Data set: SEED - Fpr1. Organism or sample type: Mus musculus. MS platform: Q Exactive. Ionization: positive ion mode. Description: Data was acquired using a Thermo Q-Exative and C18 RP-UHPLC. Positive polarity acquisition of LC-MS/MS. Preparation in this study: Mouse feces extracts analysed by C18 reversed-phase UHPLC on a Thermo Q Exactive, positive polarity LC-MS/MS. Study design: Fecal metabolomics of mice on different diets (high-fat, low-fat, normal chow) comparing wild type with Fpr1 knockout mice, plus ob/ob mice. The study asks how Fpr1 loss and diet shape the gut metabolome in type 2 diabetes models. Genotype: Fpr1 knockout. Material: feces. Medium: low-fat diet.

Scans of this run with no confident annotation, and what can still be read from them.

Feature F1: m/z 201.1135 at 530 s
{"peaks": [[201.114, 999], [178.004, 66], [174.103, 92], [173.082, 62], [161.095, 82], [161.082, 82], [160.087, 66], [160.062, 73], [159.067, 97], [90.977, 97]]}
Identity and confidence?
Ion formula probably C11H13N4+.
Peak formulas, by exact mass: m/z 201.114 C11H13N4+ (precursor); m/z 174.103 C10H12N3+ (HCN lost); m/z 173.082 C9H9N4+ (C2H4 lost); m/z 161.095 C9H11N3+•; m/z 161.082 C8H9N4+ (C3H4 lost); m/z 160.087 C9H10N3+ (C2H3N lost); m/z 159.067 C8H7N4+ (C3H6 lost)

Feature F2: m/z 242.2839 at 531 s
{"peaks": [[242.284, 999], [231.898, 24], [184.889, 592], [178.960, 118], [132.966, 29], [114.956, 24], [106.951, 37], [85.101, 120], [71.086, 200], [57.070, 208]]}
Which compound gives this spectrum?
The ion is C16H36N+.

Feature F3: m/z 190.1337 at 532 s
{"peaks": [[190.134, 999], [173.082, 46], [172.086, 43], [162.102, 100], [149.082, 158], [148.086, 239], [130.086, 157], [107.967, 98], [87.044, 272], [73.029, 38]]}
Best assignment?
Ion formula probably C11H16N3+. The call may need more than this one scan.
